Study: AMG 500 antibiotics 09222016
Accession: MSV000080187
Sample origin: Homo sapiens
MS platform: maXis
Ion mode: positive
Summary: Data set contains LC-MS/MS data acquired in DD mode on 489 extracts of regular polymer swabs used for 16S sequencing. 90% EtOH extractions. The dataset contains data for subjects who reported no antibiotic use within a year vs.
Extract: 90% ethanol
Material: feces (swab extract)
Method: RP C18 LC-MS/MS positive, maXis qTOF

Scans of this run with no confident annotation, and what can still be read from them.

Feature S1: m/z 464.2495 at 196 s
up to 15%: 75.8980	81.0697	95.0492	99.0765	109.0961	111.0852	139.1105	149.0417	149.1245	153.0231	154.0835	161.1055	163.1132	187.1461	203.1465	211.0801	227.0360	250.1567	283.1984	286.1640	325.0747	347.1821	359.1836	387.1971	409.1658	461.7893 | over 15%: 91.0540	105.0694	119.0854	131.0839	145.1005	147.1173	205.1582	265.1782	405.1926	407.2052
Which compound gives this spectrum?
Tentative composition C21H38NO10+.
Peak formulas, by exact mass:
347.1821 C20H27O5+
286.1640 C14H24NO5+
265.1782 C16H25O3+
250.1567 C18H20N+
211.0801 C7H15O7+
205.1582 C14H21O+
147.1173 C11H15+
145.1005 C11H13+
139.1105 C9H15O+
119.0854 C9H11+
105.0694 C8H9+
95.0492 C6H7O+
91.0540 C7H7+
81.0697 C6H9+
Candidates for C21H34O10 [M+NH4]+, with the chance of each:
10% CC(=CCC(COC1OC(CO)C(O)C(O)C1O)C(C)C(=O)O)CC1CC(C)C(=O)O1
90% none of these

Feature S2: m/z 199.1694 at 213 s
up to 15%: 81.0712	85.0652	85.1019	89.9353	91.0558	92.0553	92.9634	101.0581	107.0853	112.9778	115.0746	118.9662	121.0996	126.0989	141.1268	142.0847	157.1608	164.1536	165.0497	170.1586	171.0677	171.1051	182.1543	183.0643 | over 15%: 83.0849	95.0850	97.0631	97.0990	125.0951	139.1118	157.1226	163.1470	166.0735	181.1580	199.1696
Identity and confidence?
Ion C12H23O2+, likely [M+H]+ of C12H22O2; structure open.
Peak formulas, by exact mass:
199.1696 C12H23O2+ precursor
181.1580 C12H21O+ loss of H2O
163.1470 C12H19+ loss of 2 H2O
157.1226 C9H17O2+ loss of C3H6
141.1268 C9H17O+ loss of C3H6O
139.1118 C9H15O+ loss of C3H8O
125.0951 C8H13O+ loss of C4H10O
115.0746 C6H11O2+ loss of C6H12
107.0853 C8H11+ loss of C4H12O2
95.0850 C7H11+
85.1019 C6H13+
85.0652 C5H9O+
83.0849 C6H11+
Candidates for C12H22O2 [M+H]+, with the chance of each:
21% 5-Dodecanolide, CCCCCCCC1CCCC(=O)O1
10% 7-Hexyloxepan-2-one, CCCCCCC1CCCCC(=O)O1
4% gamma-Dodecalactone, CCCCCCCCC1CCC(=O)O1
65% none of these

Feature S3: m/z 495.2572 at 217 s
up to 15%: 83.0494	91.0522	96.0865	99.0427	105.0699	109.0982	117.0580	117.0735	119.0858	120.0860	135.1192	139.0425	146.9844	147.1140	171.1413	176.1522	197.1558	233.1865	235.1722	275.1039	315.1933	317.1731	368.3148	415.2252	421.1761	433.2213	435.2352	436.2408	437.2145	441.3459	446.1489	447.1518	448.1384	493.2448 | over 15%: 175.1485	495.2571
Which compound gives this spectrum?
Tentative composition C24H40NaO9+. A better scan would help confirm this.
Peak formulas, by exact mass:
495.2571 C24H40NaO9+ precursor
317.1731 C17H26NaO4+
315.1933 C18H28NaO3+
233.1865 C14H26NaO+
175.1485 C13H19+
119.0858 C9H11+
105.0699 C8H9+
99.0427 C5H7O2+
83.0494 C5H7O+

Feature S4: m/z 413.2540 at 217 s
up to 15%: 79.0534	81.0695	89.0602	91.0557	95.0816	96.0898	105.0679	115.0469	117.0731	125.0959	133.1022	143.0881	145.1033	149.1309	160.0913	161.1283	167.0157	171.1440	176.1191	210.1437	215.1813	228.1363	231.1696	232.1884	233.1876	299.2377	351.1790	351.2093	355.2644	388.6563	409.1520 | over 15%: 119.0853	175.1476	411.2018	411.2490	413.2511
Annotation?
Tentative composition C22H37O7+. A better scan would help confirm this. Some main peaks are unassigned, so the spectrum may be mixed.

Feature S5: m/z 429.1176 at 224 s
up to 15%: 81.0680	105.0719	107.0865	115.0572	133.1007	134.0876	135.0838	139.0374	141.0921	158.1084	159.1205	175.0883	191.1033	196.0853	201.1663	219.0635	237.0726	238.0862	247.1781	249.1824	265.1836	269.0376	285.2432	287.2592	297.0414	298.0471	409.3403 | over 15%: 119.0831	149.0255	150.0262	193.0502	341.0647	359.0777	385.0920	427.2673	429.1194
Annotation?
Tentative composition C22H21O9+. A better scan would help confirm this.

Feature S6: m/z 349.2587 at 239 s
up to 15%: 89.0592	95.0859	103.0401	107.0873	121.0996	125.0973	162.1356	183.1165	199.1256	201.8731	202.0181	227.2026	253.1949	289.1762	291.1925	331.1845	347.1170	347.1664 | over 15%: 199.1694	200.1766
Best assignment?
Low-mass fragments fit 95.0859 C7H11+. Tentative formulas, best first: C18H37O6+ (42% of fragment height). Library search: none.

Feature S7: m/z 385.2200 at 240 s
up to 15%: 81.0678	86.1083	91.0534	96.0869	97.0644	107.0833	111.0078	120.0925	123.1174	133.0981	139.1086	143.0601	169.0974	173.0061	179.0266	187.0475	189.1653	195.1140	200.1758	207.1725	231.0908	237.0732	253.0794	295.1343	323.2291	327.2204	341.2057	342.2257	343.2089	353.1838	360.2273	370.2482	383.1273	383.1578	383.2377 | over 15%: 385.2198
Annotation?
Losses from the precursor: C2H2O to 343.2089. Low-mass fragments fit 143.0601 C9H7N2+, 123.1174 C9H15+, 111.0078 C5H3O3+, 91.0534 C7H7+. Often a marker: 91.0534 (benzyl or tropylium); isomers are possible. No formula scored well. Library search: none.

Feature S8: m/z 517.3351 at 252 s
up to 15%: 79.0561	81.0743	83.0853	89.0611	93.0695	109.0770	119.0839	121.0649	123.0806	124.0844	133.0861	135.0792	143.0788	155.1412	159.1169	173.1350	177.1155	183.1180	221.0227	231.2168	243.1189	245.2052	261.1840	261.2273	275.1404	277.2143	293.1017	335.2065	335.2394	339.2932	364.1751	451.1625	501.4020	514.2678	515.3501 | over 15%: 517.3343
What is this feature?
Low-mass fragments fit 159.1169 C12H15+, 133.0861 C6H13O3+, 123.0806 C8H11O+, 121.0649 C8H9O+, 93.0695 C7H9+, 83.0853 C6H11+. Often a marker: 133.0861 (polyethylene glycol unit); isomers are possible. No formula scored well. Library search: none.

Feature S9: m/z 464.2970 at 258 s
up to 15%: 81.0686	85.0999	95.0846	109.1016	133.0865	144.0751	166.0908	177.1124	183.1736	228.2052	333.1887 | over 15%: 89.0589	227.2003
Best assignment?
Low-mass fragments fit 133.0865 C6H13O3+, 89.0589 C4H9O2+. Often a marker: 89.0589 (polyethylene glycol unit); isomers are possible. No formula scored well. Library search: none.

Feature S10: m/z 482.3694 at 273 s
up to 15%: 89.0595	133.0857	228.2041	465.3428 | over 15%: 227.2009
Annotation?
[M+NH4]+ of C24H48O8; probably CCCCCCCCCCCC(=O)OCCOCCOCCOCCOCCOCCO or a near isomer. Class: Fatty Acyls.
Peak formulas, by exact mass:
227.2009 C14H27O2+
Candidates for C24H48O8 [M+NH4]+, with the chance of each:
77% CCCCCCCCCCCC(=O)OCCOCCOCCOCCOCCOCCO
23% none of these

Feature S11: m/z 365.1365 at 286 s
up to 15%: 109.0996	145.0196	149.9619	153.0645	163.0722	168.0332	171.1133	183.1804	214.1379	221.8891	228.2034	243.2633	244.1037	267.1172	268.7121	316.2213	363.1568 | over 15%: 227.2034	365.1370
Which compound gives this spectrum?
Ion formula C20H22NaO5+; adduct and structure open. Another ion of the same compound would help confirm this.

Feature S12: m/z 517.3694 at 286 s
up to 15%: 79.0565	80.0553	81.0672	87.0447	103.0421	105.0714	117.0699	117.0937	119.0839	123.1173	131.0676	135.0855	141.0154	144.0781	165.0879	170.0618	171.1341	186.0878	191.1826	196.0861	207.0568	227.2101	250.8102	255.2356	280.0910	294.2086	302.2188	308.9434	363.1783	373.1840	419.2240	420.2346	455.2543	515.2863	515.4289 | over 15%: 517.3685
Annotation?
Tentative composition C26H54NaO8+. Another ion of the same compound would help confirm this.

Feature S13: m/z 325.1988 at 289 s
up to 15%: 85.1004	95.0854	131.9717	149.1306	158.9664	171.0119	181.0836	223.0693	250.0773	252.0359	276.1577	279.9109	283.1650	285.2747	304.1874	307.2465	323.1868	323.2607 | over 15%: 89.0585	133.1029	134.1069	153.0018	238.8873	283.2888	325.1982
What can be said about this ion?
Ion formula C16H30NaO5+; adduct and structure open. Another ion of the same compound would help confirm this.

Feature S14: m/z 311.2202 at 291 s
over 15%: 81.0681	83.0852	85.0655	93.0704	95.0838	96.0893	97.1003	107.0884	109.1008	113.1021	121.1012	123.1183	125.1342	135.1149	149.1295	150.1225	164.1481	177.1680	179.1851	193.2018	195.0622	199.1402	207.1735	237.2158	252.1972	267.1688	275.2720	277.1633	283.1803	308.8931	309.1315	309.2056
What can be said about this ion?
Low-mass fragments fit 150.1225 C5H16N3O2+, 121.1012 C9H13+, 109.1008 C8H13+, 97.1003 C7H13+, 93.0704 C7H9+, 85.0655 C5H9O+, 83.0852 C6H11+. No formula scored well. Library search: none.

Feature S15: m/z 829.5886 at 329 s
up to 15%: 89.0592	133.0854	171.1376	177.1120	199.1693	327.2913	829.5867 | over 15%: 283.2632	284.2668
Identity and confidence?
[M+H]+ of C42H84O15; a weak lead is CCCCCCCCCCCCCCCC(=O)OCCOCCOCCOCCOCCOCCOCCOCCOCCOCCOCCOCCOCCO or something close to it.
Peak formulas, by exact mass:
829.5867 C42H85O15+ precursor
283.2632 C18H35O2+
199.1693 C12H23O2+
177.1120 C8H17O4+
171.1376 C10H19O2+
133.0854 C6H13O3+
89.0592 C4H9O2+
Candidates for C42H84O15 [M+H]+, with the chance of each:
65% CCCCCCCCCCCCCCCC(=O)OCCOCCOCCOCCOCCOCCOCCOCCOCCOCCOCCOCCOCCO
35% none of these

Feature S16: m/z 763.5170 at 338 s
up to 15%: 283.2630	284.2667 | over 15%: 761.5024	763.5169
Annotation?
Tentative composition C38H76NaO13+. Another ion of the same compound would help confirm this.
